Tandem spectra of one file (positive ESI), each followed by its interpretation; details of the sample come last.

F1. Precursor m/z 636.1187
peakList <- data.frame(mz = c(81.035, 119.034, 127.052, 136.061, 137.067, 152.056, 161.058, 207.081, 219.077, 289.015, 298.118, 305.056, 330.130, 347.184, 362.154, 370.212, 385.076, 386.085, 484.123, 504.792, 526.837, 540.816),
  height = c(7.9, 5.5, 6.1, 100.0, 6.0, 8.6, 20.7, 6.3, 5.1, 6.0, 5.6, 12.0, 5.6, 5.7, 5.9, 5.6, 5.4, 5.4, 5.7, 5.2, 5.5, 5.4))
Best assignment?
Tentative composition C20H28N7O13P2+. Confidence 0.56. tR 2.2 min.
Possible structures for C20H27N7O13P2 [M+H]+ (probability): Cc1cn(C2CC(O)C(COP(=O)(O)OC3CC(n4cnc5c(N)ncnc54)OC3COP(=O)(O)O)O2)c(=O)[nH]c1=O 32%; something else 68%
Peak assignments: 119.034: C4H7O4+; 127.052: C3H12O3P+

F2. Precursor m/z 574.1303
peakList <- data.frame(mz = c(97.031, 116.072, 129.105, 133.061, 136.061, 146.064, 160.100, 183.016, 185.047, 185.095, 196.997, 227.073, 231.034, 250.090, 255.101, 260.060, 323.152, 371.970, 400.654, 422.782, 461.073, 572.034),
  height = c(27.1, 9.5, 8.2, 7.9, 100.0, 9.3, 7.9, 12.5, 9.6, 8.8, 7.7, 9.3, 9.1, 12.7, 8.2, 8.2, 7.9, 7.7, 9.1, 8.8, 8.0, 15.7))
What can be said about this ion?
Tentative composition C19H25N7O12P+. Confidence 0.72. tR 2.2 min.
Possible structures for C19H24N7O12P [M+H]+ (probability): Nc1ncnc2c1ncn2C1OC(CO)C(OP(=O)(O)OCC2OC(n3ccc(=O)[nH]c3=O)C(O)C2O)C1O 19%; Nc1ncnc2c1ncn2C1OC(COP(=O)(O)OC2C(O)C(CO)OC2n2ccc(O)nc2=O)C(O)C1O 14%; Uridylyladenosine, Nc1ncnc2c1ncn2C1OC(COP(=O)(O)OC2C(CO)OC(n3ccc(=O)[nH]c3=O)C2O)C(O)C1O 13%; Nc1ncnc2c1ncn2C1OC(COCC2OC(n3ccc(=O)[nH]c3=O)C(O)C2O)C(O)C1OP(=O)(O)O 4%; Nc1ncnc2c1ncn2C1OC(CC(OP(=O)(O)O)C2OC(n3ccc(=O)[nH]c3=O)C(O)C2O)C(O)C1O 4%; something else 46%
Peak assignments: 133.061: C4H9N2O3+

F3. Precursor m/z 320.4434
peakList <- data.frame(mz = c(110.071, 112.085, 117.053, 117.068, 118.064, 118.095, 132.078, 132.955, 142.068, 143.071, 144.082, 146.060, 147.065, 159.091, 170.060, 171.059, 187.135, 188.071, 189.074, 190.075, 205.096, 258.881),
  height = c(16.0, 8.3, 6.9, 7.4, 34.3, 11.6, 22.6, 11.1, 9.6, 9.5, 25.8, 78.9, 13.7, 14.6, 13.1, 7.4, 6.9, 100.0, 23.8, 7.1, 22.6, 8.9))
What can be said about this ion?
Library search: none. No formula scored well. tR 2.4 min.

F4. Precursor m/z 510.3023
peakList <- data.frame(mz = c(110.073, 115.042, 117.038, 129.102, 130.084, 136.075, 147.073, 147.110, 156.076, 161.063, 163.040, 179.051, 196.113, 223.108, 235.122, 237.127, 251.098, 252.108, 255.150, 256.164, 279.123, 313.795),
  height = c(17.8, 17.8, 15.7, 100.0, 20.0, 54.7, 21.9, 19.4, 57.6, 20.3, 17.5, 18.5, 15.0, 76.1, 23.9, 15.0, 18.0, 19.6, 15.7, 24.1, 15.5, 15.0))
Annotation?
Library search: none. No formula scored well. Small ions: 156.076 C6H10N3O2+. tR 3.6 min.

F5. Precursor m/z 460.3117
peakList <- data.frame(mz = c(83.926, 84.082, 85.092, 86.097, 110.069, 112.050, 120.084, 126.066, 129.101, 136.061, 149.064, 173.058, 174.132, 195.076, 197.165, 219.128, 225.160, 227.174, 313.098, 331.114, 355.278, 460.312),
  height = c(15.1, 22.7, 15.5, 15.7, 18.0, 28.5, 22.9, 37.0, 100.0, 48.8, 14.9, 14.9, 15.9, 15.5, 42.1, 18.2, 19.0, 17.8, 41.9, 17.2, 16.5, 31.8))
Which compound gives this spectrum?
Ion C21H42N5O6+, likely [M+H]+ of C21H41N5O6; structure open. Likely class: Polypeptides. A better scan would help confirm this. Confidence 0.86. tR 3.7 min.
Peak assignments: 86.097: C5H12N+; 112.050: C4H6N3O+; 126.066: C5H8N3O+; 136.061: C4H10NO4+; 173.058: C9H7N3O+•; 195.076: C9H11N2O3+; 197.165: C11H21N2O+; 225.160: C12H21N2O2+; 460.312: C21H42N5O6+ (precursor)

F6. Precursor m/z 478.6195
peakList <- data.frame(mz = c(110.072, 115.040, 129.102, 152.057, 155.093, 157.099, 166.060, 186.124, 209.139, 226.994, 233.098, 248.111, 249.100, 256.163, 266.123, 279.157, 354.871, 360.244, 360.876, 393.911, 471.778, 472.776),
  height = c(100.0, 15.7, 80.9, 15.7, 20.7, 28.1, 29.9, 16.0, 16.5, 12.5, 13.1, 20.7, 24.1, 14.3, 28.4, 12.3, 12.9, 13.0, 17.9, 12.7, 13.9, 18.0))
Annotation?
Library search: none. No formula scored well. Small ions: 115.040 C5H7O3+. tR 3.7 min.

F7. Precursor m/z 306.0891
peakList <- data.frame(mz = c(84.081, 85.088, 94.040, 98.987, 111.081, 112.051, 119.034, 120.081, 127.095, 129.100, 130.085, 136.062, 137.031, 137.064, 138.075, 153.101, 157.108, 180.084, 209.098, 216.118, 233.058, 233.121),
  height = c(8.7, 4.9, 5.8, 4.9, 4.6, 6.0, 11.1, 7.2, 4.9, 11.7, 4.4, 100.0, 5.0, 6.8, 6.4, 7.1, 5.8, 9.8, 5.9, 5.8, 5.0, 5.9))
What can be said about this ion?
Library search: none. No formula scored well. Small ions: 84.081 C5H10N+. tR 3.7 min.

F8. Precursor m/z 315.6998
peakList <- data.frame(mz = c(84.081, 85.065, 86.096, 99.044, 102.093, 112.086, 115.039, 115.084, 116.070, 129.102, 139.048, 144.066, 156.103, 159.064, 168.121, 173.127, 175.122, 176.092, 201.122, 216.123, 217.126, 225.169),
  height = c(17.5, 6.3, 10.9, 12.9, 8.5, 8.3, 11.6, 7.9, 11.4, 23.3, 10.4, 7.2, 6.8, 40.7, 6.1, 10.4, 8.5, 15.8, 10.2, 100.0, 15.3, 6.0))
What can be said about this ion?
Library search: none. No formula scored well. Small ions: 115.039 C5H7O3+, 86.096 C5H12N+, 85.065 C5H9O+, 84.081 C5H10N+. Often a marker: 84.081 (lysine or pipecolate immonium); isomers are possible. tR 3.9 min.

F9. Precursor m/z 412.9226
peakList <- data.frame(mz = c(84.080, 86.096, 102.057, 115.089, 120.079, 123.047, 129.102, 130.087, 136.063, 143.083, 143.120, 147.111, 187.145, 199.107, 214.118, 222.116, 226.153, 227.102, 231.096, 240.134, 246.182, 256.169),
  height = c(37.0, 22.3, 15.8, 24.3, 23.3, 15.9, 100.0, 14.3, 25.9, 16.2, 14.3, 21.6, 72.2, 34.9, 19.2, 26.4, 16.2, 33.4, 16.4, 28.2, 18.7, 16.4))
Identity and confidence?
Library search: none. No formula scored well. Small ions: 130.087 C6H12NO2+, 86.096 C5H12N+, 84.080 C5H10N+. Often a marker: 86.096 (leucine or isoleucine immonium), 84.080 (lysine or pipecolate immonium); isomers are possible. tR 4.0 min.

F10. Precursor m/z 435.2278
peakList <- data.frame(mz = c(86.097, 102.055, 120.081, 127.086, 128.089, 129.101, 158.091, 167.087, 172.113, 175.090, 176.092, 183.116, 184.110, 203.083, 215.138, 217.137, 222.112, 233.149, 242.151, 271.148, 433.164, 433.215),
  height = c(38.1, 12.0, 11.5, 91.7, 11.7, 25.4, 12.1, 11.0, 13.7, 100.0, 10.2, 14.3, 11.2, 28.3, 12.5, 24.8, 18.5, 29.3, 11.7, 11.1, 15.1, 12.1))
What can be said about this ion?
Ion C18H35N4O6S+, likely [M+H]+ of C18H34N4O6S; structure open. A better scan would help confirm this. Confidence 0.84. tR 4.1 min.
Possible structures for C18H34N4O6S [M+H]+ (probability): CSCCC(NC(=O)C(C)N)C(=O)NC(CC(C)C)C(=O)NC(C(=O)O)C(C)O (in silico) 7%; CCC(C)C(NC(=O)C(CCSC)NC(=O)C(C)N)C(=O)NC(C(=O)O)C(C)O (in silico) 3%; something else 90%
Peak assignments: 86.097: C5H12N+; 102.055: C4H8NO2+; 127.086: C6H11N2O+; 158.091: C6H12N3O2+; 167.087: C13H11+; 172.113: C12H14N+; 175.090: C7H15N2OS+; 183.116: C14H15+; 215.138: C10H19N2O3+; 217.137: C10H21N2OS+; 222.112: C12H16NO3+; 233.149: C10H21N2O4+; 271.148: C13H23N2O2S+ loss of C5H12N2O4

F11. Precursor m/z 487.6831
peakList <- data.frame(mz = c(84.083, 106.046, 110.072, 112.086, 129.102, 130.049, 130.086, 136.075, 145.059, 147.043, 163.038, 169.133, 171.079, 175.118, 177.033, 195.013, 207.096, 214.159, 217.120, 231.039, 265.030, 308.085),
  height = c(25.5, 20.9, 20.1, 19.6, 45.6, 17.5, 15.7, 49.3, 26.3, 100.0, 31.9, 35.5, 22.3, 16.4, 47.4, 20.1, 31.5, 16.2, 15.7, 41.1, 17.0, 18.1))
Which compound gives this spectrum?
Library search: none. No formula scored well. Small ions: 130.049 C5H8NO3+. tR 4.1 min.

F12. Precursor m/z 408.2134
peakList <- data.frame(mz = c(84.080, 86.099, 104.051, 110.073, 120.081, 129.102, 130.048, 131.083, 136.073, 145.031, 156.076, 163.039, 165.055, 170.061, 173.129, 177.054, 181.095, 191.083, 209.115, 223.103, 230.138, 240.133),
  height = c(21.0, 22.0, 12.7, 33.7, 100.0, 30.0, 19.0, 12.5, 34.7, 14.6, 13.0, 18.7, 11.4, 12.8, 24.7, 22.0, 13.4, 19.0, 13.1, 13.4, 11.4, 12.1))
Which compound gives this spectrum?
Ion C20H30N3O6+, likely [M+H]+ of C20H29N3O6; structure open. A better scan would help confirm this. Confidence 0.72. tR 4.3 min.
Possible structures for C20H29N3O6 [M+H]+ (probability): Leu-Phe-Glu, CC(C)CC(N)C(=O)NC(Cc1ccccc1)C(=O)NC(CCC(=O)O)C(=O)O 20%; Ile-Phe-Glu, CCC(C)C(N)C(=O)NC(Cc1ccccc1)C(=O)NC(CCC(=O)O)C(=O)O 12%; something else 68%
Peak assignments: 84.080: C5H10N+; 156.076: C6H10N3O2+; 163.039: C9H7O3+; 165.055: C9H9O3+; 170.061: C11H8NO+; 173.129: C8H17N2O2+; 177.054: C10H9O3+; 191.083: C10H11N2O2+; 209.115: C10H15N3O2+•; 230.138: C11H20NO4+ loss of C9H10N2O2; 240.133: C11H18N3O3+ loss of C9H12O3

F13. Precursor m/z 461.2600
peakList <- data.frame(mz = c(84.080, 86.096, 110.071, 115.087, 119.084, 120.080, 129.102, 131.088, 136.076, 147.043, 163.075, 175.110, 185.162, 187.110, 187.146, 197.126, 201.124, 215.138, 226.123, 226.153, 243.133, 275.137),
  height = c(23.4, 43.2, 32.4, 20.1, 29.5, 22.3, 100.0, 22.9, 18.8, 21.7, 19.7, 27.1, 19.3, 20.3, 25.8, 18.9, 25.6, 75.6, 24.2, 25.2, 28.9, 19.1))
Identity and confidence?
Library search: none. No formula scored well. Small ions: 136.076 C8H10NO+, 115.087 C5H11N2O+, 86.096 C5H12N+, 84.080 C5H10N+. Often a marker: 136.076 (tyrosine immonium), 86.096 (leucine or isoleucine immonium), 84.080 (lysine or pipecolate immonium); isomers are possible. tR 4.3 min.

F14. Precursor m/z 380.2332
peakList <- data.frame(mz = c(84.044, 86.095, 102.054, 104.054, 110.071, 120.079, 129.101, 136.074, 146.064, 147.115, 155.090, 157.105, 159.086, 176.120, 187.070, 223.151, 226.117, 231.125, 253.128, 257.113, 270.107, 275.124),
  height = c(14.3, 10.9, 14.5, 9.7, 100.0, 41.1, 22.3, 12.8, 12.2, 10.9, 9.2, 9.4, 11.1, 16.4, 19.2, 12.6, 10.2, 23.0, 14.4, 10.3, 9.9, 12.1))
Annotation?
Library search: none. No formula scored well. Small ions: 102.054 C4H8NO2+, 84.044 C4H6NO+. tR 4.5 min.

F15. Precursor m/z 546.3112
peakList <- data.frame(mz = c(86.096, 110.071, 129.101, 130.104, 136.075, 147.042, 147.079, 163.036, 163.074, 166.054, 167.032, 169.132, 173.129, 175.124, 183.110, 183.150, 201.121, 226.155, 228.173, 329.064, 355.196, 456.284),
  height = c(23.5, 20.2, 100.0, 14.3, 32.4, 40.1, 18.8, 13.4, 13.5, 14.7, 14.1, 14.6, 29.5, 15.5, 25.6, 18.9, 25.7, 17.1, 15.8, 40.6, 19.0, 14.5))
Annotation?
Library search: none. No formula scored well. Small ions: 110.071 C5H8N3+, 86.096 C5H12N+. Often a marker: 110.071 (histidine immonium), 86.096 (leucine or isoleucine immonium); isomers are possible. tR 4.6 min.

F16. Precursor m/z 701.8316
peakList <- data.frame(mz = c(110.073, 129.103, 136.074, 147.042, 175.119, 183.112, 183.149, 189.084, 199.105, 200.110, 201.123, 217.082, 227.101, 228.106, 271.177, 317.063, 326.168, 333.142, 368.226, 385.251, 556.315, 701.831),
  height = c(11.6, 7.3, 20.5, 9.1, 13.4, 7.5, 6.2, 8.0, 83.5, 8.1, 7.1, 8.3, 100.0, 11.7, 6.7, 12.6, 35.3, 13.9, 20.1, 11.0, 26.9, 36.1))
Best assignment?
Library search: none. No formula scored well. tR 4.6 min.

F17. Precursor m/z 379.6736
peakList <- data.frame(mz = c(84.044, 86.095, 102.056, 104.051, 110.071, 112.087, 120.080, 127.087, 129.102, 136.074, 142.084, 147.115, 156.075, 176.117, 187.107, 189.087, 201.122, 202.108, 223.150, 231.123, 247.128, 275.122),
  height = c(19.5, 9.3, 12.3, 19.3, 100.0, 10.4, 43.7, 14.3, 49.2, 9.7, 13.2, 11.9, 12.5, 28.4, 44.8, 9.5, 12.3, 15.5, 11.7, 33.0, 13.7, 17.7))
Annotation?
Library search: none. No formula scored well. Small ions: 110.071 C5H8N3+, 86.095 C5H12N+, 84.044 C4H6NO+. Often a marker: 110.071 (histidine immonium), 84.044 (glutamate or glutamine fragment); isomers are possible. tR 4.6 min.

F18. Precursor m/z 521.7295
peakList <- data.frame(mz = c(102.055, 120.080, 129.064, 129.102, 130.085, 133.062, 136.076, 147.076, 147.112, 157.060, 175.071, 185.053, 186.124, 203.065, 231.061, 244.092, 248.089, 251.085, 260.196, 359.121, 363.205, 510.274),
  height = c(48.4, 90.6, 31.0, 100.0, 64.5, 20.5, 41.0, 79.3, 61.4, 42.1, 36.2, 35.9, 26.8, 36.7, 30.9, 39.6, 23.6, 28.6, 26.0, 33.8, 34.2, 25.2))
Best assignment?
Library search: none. No formula scored well. Small ions: 157.060 C6H9N2O3+, 147.112 C6H15N2O2+, 147.076 C5H11N2O3+, 136.076 C8H10NO+, 102.055 C4H8NO2+. Often a marker: 136.076 (tyrosine immonium); isomers are possible. tR 4.6 min.

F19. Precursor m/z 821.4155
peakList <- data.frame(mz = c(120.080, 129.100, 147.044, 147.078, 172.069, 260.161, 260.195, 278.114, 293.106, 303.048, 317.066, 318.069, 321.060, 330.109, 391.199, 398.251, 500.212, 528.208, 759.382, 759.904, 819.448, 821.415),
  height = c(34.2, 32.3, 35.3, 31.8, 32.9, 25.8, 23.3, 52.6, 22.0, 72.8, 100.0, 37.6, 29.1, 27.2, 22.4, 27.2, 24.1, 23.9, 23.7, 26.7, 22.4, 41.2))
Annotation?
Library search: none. No formula scored well. tR 4.8 min.

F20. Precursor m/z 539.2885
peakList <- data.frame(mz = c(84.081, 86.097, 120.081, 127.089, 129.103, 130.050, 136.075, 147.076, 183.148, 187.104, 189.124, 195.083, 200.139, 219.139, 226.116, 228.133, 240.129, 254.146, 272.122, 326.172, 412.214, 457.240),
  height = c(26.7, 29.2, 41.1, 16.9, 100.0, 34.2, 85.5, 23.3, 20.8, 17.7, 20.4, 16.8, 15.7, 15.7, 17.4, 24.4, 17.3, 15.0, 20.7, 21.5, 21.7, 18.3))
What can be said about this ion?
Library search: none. No formula scored well. Small ions: 130.050 C5H8NO3+, 86.097 C5H12N+, 84.081 C5H10N+. Often a marker: 86.097 (leucine or isoleucine immonium), 84.081 (lysine or pipecolate immonium); isomers are possible. tR 4.8 min.

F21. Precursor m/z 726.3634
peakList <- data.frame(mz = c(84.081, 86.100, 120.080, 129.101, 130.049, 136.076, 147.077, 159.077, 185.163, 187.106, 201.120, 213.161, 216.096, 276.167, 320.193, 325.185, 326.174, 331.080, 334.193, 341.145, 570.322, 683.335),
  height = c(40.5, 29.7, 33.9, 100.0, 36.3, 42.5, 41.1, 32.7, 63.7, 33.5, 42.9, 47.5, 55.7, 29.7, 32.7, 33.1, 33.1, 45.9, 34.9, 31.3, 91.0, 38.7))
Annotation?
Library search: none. No formula scored well. Small ions: 84.081 C5H10N+. Often a marker: 84.081 (lysine or pipecolate immonium); isomers are possible. tR 5.0 min.

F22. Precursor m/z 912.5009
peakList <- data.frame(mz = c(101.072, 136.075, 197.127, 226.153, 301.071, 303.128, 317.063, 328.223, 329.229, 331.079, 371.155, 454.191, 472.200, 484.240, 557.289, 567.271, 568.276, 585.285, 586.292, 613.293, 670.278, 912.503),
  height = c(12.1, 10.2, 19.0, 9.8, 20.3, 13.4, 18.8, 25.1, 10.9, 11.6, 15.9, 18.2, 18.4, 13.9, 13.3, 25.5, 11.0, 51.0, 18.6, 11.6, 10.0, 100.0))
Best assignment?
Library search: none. No formula scored well. Small ions: 101.072 C4H9N2O+. tR 5.1 min.

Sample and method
Organism: Solanum tuberosum
MS platform: maXis Impact
Sample metadata: method: C18 reversed-phase, positive polarity, maXis Impact; flesh color: Purple; strain: All Blue; material: potato tuber; treatment: Baked
Dataset: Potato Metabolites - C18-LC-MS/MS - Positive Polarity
Tags: Potato metabolites
MassIVE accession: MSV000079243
